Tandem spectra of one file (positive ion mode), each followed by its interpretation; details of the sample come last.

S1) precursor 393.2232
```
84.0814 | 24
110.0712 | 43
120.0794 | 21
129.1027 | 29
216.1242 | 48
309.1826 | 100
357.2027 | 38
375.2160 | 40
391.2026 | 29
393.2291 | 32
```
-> Best ion formula, uncertain: C17H33N2O8+. This scan alone may not settle the call. Estimated probability 0.81. Elutes at 1.7 min.
Peak assignments: 84.0814 C5H10N+ | 129.1027 C6H13N2O+ | 216.1242 C10H18NO4+ | 309.1826 C16H25N2O4+ loss of CH8O4 | 357.2027 C17H29N2O6+ loss of 2 H2O

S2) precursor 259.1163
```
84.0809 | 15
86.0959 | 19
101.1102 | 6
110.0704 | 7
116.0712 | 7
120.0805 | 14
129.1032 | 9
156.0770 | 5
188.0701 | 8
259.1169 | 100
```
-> Low-mass fragments fit 129.1032 C6H13N2O+, 120.0805 C8H10N+, 116.0712 C5H10NO2+, 86.0959 C5H12N+, 84.0809 C5H10N+. Often a marker: 120.0805 (phenylalanine immonium), 86.0959 (leucine or isoleucine immonium), 84.0809 (lysine or pipecolate immonium); isomers are possible. Formula: undetermined. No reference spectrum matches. Elutes at 1.7 min.

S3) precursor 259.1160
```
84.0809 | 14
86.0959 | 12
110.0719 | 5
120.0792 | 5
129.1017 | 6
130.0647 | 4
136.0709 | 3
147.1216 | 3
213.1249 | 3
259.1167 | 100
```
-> Low-mass fragments fit 130.0647 C9H8N+, 86.0959 C5H12N+, 84.0809 C5H10N+. Often a marker: 130.0647 (indole methylene), 86.0959 (leucine or isoleucine immonium), 84.0809 (lysine or pipecolate immonium); isomers are possible. Formula: undetermined. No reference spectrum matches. Elutes at 1.7 min.

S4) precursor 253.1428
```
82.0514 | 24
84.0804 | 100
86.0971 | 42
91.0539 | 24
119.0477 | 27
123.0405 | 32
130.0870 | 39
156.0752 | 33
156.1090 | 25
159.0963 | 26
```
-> Low-mass fragments fit 130.0870 C6H12NO2+, 91.0539 C7H7+, 86.0971 C5H12N+, 84.0804 C5H10N+. Often a marker: 91.0539 (benzyl or tropylium), 86.0971 (leucine or isoleucine immonium), 84.0804 (lysine or pipecolate immonium); isomers are possible. Formula: undetermined. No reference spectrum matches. Elutes at 1.7 min.

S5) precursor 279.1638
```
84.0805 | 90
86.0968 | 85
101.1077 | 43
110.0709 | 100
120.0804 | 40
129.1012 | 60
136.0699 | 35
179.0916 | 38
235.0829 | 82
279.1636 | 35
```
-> Low-mass fragments fit 120.0804 C8H10N+, 110.0709 C5H8N3+, 101.1077 C5H13N2+, 86.0968 C5H12N+, 84.0805 C5H10N+. Often a marker: 120.0804 (phenylalanine immonium), 110.0709 (histidine immonium), 86.0968 (leucine or isoleucine immonium); isomers are possible. Formula: undetermined. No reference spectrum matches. Elutes at 1.6 min.

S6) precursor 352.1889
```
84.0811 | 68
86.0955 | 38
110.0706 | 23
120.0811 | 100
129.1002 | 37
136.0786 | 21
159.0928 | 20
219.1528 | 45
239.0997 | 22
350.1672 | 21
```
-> Best ion formula, uncertain: C17H26N3O5+. This scan alone may not settle the call. Elutes at 1.7 min.

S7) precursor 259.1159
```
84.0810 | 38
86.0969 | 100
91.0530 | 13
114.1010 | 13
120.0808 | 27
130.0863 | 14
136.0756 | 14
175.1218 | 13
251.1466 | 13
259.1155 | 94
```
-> Low-mass fragments fit 120.0808 C8H10N+, 86.0969 C5H12N+, 84.0810 C5H10N+. Often a marker: 120.0808 (phenylalanine immonium), 86.0969 (leucine or isoleucine immonium), 84.0810 (lysine or pipecolate immonium); isomers are possible. Formula: undetermined. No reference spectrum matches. Elutes at 1.7 min.

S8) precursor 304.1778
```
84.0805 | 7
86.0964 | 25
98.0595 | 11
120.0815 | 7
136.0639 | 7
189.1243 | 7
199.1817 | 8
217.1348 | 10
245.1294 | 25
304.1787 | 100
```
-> Likely formula C15H21N5O2 ([M+H]+, ion C15H22N5O2+). Estimated probability 0.74. Elutes at 1.7 min.
Ranked candidates for C15H21N5O2 [M+H]+: N=C(N)NCCCC1NC(=O)C(Cc2ccccc2)NC1=O 41% | something else 59%
Peak assignments: 84.0805 C5H10N+ | 86.0964 C5H12N+ | 98.0595 C5H8NO+ | 120.0815 C8H10N+ | 136.0639 C7H8N2O+• | 217.1348 C13H17N2O+ loss of C2H5N3O | 245.1294 C14H17N2O2+ loss of CH5N3 | 304.1787 precursor

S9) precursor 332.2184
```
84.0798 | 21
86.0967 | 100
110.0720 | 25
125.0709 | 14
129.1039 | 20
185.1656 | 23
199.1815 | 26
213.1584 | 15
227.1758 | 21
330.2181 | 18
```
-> Best ion formula, uncertain: C15H30N3O5+. Estimated probability 0.66. Elutes at 1.7 min.
Ranked candidates for C15H29N3O5 [M+H]+: Ile-Leu-Ser, CCC(C)C(N)C(=O)NC(CC(C)C)C(=O)NC(CO)C(=O)O 14% | Ile-Ile-Ser, CCC(C)C(N)C(=O)NC(C(=O)NC(CO)C(=O)O)C(C)CC 9% | Leu-Leu-Ser, CC(C)CC(N)C(=O)NC(CC(C)C)C(=O)NC(CO)C(=O)O 9% | Ile-Val-Thr, CCC(C)C(N)C(=O)NC(C(=O)NC(C(=O)O)C(C)O)C(C)C 8% | Leu-Ile-Ser, CCC(C)C(NC(=O)C(N)CC(C)C)C(=O)NC(CO)C(=O)O 6% | something else 54%
Peak assignments: 86.0967 C5H12N+ | 110.0720 C5H8N3+ | 125.0709 C6H9N2O+ | 185.1656 C10H21N2O+ | 199.1815 C11H23N2O+ | 227.1758 C12H23N2O2+

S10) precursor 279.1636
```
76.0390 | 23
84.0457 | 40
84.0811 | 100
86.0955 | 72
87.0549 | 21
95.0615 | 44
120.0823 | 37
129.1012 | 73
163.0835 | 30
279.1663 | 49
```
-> Low-mass fragments fit 95.0615 C5H7N2+, 84.0811 C5H10N+, 76.0390 C2H6NO2+. Often a marker: 84.0811 (lysine or pipecolate immonium); isomers are possible. Formula: undetermined. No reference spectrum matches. Elutes at 1.7 min.

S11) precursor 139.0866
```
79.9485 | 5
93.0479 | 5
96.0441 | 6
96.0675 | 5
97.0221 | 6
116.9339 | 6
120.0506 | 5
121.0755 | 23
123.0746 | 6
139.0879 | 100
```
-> Likely formula C7H10N2O ([M+H]+, ion C7H11N2O+). Elutes at 1.7 min.

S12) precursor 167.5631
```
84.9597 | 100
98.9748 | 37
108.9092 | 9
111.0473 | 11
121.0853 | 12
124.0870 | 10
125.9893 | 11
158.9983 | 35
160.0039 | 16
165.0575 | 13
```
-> Formula: undetermined. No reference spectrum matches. Elutes at 1.7 min.

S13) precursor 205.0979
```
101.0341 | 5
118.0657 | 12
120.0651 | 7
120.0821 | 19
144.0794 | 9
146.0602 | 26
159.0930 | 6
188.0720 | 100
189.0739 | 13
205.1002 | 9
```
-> Likely Tryptophan, NC(Cc1c[nH]c2ccccc12)C(=O)O (C11H12N2O2, [M+H]+). Class: Indoles and derivatives. Estimated probability 0.85. Elutes at 1.6 min.
Ranked candidates for C11H12N2O2 [M+H]+: Tryptophan, NC(Cc1c[nH]c2ccccc12)C(=O)O 85% | something else 15%
Peak assignments: 101.0341 C3H5N2O2+ | 118.0657 C8H8N+ from *c1c[nH]c2ccccc12 | 146.0602 C9H8NO+ loss of C2H5NO | 159.0930 C10H11N2+ tryptophan immonium | 188.0720 C11H10NO2+ loss of NH3

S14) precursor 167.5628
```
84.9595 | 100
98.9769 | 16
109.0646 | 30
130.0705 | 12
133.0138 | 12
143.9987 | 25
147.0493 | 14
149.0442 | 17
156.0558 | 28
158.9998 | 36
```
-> Formula: undetermined. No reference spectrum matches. Elutes at 1.7 min.

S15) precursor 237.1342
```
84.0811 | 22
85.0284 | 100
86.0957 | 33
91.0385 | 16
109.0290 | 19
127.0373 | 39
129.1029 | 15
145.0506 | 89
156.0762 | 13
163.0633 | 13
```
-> Low-mass fragments fit 129.1029 C6H13N2O+, 91.0385 C3H7O3+, 86.0957 C5H12N+, 84.0811 C5H10N+. Often a marker: 86.0957 (leucine or isoleucine immonium), 84.0811 (lysine or pipecolate immonium); isomers are possible. Formula: undetermined. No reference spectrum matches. Elutes at 1.7 min.

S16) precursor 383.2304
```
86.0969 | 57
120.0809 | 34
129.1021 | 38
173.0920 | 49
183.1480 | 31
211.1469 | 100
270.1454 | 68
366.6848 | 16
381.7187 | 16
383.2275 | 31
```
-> Best ion formula, uncertain: C18H31N4O5+. This scan alone may not settle the call. Estimated probability 0.75. Elutes at 1.6 min.
Peak assignments: 86.0969 C5H12N+ | 120.0809 C8H10N+ | 129.1021 C6H13N2O+ | 173.0920 C7H13N2O3+ | 270.1454 C12H20N3O4+ | 383.2275 precursor

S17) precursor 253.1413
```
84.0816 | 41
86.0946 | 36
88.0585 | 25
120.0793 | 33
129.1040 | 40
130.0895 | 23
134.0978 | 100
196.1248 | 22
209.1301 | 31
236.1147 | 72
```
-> Mass differences fit NH3 to 236.1147. Low-mass fragments fit 84.0816 C5H10N+. Often a marker: 84.0816 (lysine or pipecolate immonium); isomers are possible. Formula: undetermined. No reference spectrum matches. Elutes at 1.6 min.

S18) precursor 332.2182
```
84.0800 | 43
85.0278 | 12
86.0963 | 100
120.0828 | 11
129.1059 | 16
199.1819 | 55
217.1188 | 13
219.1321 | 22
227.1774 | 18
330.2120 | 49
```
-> Best ion formula, uncertain: C15H30N3O5+. Estimated probability 0.58. Elutes at 1.7 min.
Ranked candidates for C15H29N3O5 [M+H]+: Ile-Ile-Ser, CCC(C)C(N)C(=O)NC(C(=O)NC(CO)C(=O)O)C(C)CC 14% | Ile-Leu-Ser, CCC(C)C(N)C(=O)NC(CC(C)C)C(=O)NC(CO)C(=O)O 7% | Leu-Ile-Ser, CCC(C)C(NC(=O)C(N)CC(C)C)C(=O)NC(CO)C(=O)O 6% | Leu-Leu-Ser, CC(C)CC(N)C(=O)NC(CC(C)C)C(=O)NC(CO)C(=O)O 6% | Ile-Ser-Ile, CCC(C)C(N)C(=O)NC(CO)C(=O)NC(C(=O)O)C(C)CC 3% | something else 64%
Peak assignments: 84.0800 C5H10N+ | 85.0278 C4H5O2+ | 86.0963 C5H12N+ | 199.1819 C11H23N2O+ | 217.1188 C9H17N2O4+

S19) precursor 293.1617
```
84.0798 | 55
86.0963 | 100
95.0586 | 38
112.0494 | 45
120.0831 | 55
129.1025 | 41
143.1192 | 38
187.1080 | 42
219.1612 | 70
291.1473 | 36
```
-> Mass differences fit C2H2O3 to 219.1612. Low-mass fragments fit 86.0963 C5H12N+. Often a marker: 86.0963 (leucine or isoleucine immonium); isomers are possible. Formula: undetermined. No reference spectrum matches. Elutes at 1.6 min.

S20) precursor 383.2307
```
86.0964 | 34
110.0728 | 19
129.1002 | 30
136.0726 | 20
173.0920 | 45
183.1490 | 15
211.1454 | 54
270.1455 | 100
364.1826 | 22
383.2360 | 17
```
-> Best ion formula, uncertain: C18H31N4O5+. Estimated probability 0.58. Elutes at 1.6 min.
Ranked candidates for C18H30N4O5 [M+H]+: CCC(C)C(N)C(=O)N1CCCC1C(=O)NCC(=O)N1CCCC1C(=O)O (in silico) 4% | CC(C)CC(N)C(=O)N1CCCC1C(=O)NCC(=O)N1CCCC1C(=O)O (in silico) 3% | CCC(C)C(N)C(=O)N1CCCC1C(=O)N1CCCC1C(=O)NCC(=O)O (in silico) 3% | something else 90%
Peak assignments: 86.0964 C5H12N+ | 136.0726 C3H10N3O3+ | 173.0920 C7H13N2O3+ | 183.1490 C10H19N2O+ | 211.1454 C11H19N2O2+ | 270.1455 C12H20N3O4+

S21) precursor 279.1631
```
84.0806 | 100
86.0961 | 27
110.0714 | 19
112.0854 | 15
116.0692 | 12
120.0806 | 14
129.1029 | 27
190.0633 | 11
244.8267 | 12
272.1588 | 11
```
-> Low-mass fragments fit 120.0806 C8H10N+, 86.0961 C5H12N+, 84.0806 C5H10N+. Often a marker: 86.0961 (leucine or isoleucine immonium), 84.0806 (lysine or pipecolate immonium); isomers are possible. Formula: undetermined. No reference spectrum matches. Elutes at 1.6 min.

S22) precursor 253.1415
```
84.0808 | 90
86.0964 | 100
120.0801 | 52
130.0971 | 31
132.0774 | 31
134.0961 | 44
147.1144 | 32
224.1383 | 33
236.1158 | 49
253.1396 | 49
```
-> Mass differences fit NH3 to 236.1158. Tentative formulas, best first: C10H17N6O2+ (score 0.59, explains 62%). Under C10H17N6O2+: fragment formulas: 236.1158 C10H14N5O2+, 132.0774 C4H10N3O2+, 130.0971 C5H12N3O+, 86.0964 C5H12N+, 84.0808 C5H10N+. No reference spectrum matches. Elutes at 1.7 min.

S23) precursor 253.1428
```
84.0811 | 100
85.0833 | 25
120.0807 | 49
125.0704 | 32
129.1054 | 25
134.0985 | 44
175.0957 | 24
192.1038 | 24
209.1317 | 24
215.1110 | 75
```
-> Mass differences fit C6H6 to 175.0957. Low-mass fragments fit 120.0807 C8H10N+, 84.0811 C5H10N+. Often a marker: 120.0807 (phenylalanine immonium), 84.0811 (lysine or pipecolate immonium); isomers are possible. Formula: undetermined. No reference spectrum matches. Elutes at 1.6 min.

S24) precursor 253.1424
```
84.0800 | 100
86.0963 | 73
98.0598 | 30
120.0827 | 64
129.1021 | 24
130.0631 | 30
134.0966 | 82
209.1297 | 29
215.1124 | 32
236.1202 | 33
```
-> Low-mass fragments fit 134.0966 C9H12N+, 86.0963 C5H12N+, 84.0800 C5H10N+. Often a marker: 86.0963 (leucine or isoleucine immonium), 84.0800 (lysine or pipecolate immonium); isomers are possible. Formula: undetermined. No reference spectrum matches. Elutes at 1.6 min.

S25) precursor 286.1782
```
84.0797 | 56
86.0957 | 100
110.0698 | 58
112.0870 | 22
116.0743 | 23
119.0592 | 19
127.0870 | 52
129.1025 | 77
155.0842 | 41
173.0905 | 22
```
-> Best ion formula, uncertain: C13H24N3O4+. This scan alone may not settle the call. Elutes at 1.7 min.

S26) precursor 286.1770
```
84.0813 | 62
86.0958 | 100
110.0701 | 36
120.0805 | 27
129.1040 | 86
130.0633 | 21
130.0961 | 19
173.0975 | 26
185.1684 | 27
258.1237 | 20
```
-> Likely formula C13H23N3O4 ([M+H]+, ion C13H24N3O4+). Elutes at 1.6 min.

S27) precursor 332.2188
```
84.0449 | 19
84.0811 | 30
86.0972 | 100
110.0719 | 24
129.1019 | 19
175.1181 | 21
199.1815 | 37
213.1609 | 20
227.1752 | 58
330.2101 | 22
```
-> Best ion formula, uncertain: C15H30N3O5+. Estimated probability 0.67. Elutes at 1.7 min.
Ranked candidates for C15H29N3O5 [M+H]+: Ile-Leu-Ser, CCC(C)C(N)C(=O)NC(CC(C)C)C(=O)NC(CO)C(=O)O 14% | Leu-Leu-Ser, CC(C)CC(N)C(=O)NC(CC(C)C)C(=O)NC(CO)C(=O)O 12% | Marimastat, CNC(=O)C(NC(=O)C(CC(C)C)C(O)C(=O)NO)C(C)(C)C 12% | Ile-Ile-Ser, CCC(C)C(N)C(=O)NC(C(=O)NC(CO)C(=O)O)C(C)CC 8% | Leu-Ile-Ser, CCC(C)C(NC(=O)C(N)CC(C)C)C(=O)NC(CO)C(=O)O 4% | something else 50%
Peak assignments: 84.0449 C4H6NO+ | 84.0811 C5H10N+ | 86.0972 C5H12N+ | 110.0719 C5H8N3+ | 129.1019 C6H13N2O+ | 199.1815 C11H23N2O+ | 213.1609 C11H21N2O2+ | 227.1752 C12H23N2O2+

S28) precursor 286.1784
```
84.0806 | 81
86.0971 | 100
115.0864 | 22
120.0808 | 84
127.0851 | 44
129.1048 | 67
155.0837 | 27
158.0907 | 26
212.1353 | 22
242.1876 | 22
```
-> Best ion formula, uncertain: C13H24N3O4+. This scan alone may not settle the call. Elutes at 1.7 min.

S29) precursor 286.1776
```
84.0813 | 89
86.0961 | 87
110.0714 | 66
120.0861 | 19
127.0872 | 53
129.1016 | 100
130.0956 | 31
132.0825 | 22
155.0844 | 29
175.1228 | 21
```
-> Likely formula C13H23N3O4 ([M+H]+, ion C13H24N3O4+). This scan alone may not settle the call. Estimated probability 0.77. Elutes at 1.7 min.
Peak assignments: 84.0813 C5H10N+ | 86.0961 C5H12N+ | 110.0714 C5H8N3+ | 127.0872 C6H11N2O+ | 129.1016 C6H13N2O+ | 175.1228 C11H15N2+

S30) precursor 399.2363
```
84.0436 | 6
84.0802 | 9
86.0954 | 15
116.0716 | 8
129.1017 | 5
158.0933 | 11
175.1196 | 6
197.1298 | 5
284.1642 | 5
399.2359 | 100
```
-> Best ion formula, uncertain: C17H31N6O5+. Estimated probability 0.84. Elutes at 1.7 min.
Peak assignments: 84.0436 C4H6NO+ | 84.0802 C5H10N+ | 116.0716 C5H10NO2+ | 129.1017 C6H13N2O+ | 158.0933 C6H12N3O2+ | 175.1196 C6H15N4O2+ | 197.1298 C10H17N2O2+

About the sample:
Sample origin: Eggerthella sinensis
Mass spectrometer: maXis
Preparation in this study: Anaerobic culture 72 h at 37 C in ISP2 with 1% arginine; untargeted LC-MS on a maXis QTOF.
This injection: method: maXis; time: 72 h; setting: anaerobic, 37 C; medium: ISP2 with 1% arginine; strain: DSM16107
Project: UCSF E lenta cultures of 30 isolates
Keywords: culture
